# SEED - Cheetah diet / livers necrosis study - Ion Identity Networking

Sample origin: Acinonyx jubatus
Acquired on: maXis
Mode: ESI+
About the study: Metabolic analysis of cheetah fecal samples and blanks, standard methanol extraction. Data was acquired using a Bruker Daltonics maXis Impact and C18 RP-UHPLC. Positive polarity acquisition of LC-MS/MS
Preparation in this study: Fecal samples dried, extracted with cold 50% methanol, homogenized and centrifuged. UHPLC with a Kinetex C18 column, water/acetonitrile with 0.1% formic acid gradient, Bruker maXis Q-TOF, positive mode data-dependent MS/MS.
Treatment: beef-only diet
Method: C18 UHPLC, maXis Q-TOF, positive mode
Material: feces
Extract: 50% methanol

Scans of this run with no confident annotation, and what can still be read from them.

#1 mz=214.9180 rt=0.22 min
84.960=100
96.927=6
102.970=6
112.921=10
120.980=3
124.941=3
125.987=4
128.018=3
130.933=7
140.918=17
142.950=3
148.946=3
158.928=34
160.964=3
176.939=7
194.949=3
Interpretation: Likely inorganic or metal-containing ion. Confidence 0.80.

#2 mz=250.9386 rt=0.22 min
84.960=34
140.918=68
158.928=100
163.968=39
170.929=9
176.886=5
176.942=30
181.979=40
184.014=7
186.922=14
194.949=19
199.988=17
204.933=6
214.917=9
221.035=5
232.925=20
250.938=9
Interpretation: Likely inorganic or metal-containing ion. Confidence 0.80.

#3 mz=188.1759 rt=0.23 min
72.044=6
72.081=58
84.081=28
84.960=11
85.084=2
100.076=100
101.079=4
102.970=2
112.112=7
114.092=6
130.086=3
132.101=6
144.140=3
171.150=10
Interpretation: Likely N1-Acetylspermidine, CC(=O)NCCCNCCCCN (C9H21N3O, [M+H]+). Class: Carboximidic acids and derivatives. Confidence 0.86.
Fragment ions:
114.092: C6H12NO+ loss of C3H10N2
112.112: C7H14N+ loss of C2H8N2O
100.076: C5H10NO+ from *CCCNC(C)=O
84.081: C5H10N+
72.081: C4H10N+ from *CCCCN
72.044: C3H6NO+
Ranked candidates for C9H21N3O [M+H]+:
N1-Acetylspermidine, CC(=O)NCCCNCCCCN (0.86)
something else (0.14)

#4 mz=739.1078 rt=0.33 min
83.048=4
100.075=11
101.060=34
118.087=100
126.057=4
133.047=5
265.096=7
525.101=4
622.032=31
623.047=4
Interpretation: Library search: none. No confident formula. Low-mass fragments fit 118.087 C5H12NO2+, 101.060 C5H9O2+.

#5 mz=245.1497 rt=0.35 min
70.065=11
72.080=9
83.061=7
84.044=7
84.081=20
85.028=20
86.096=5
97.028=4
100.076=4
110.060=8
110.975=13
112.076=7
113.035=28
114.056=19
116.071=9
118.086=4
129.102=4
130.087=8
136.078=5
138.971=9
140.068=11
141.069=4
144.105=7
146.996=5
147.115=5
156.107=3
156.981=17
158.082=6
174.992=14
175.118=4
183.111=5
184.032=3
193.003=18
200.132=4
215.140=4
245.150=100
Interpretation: Ion C11H21N2O4+, likely [M+H]+ of C11H20N2O4; structure open. Confidence 0.76.
Fragment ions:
245.150: precursor
158.082: C7H12NO3+ loss of C4H9NO
130.087: C6H12NO2+
129.102: C6H13N2O+
118.086: C5H12NO2+
116.071: C5H10NO2+
113.035: C4H5N2O2+
112.076: C6H10NO+
110.060: C6H8NO+
100.076: C5H10NO+
97.028: C5H5O2+
86.096: C5H12N+
85.028: C4H5O2+
84.081: C5H10N+
84.044: C4H6NO+
83.061: C4H7N2+
72.080: C4H10N+
70.065: C4H8N+

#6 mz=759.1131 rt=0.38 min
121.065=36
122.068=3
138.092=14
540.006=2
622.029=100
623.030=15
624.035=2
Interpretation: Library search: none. No confident formula. Low-mass fragments fit 138.092 C8H12NO+, 121.065 C8H9O+.

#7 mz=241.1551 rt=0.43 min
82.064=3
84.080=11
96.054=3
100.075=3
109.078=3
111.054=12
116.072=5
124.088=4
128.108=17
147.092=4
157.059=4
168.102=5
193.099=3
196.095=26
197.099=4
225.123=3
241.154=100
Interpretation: Composition C12H21N2O3+; not identified further. A better scan would help confirm this. Confidence 0.92.
Fragment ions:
241.154: precursor
225.123: C11H17N2O3+ loss of CH4
168.102: C9H14NO2+ loss of C3H7NO
147.092: C9H11N2+ loss of C3H10O3
128.108: C7H14NO+
116.072: C5H10NO2+
111.054: C5H7N2O+
100.075: C5H10NO+
84.080: C5H10N+

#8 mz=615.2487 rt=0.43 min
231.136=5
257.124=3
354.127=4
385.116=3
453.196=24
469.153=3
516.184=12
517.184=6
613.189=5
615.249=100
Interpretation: Ion formula probably C24H40N4NaO13+. Confidence 0.54.
Fragment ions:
615.249: precursor
516.184: C21H30N3O12+ loss of C3H10NNaO
469.153: C17H26N4NaO10+
453.196: C18H30N4NaO8+
354.127: C13H21N3NaO7+
257.124: C10H17N4O4+
231.136: C13H20NaO2+
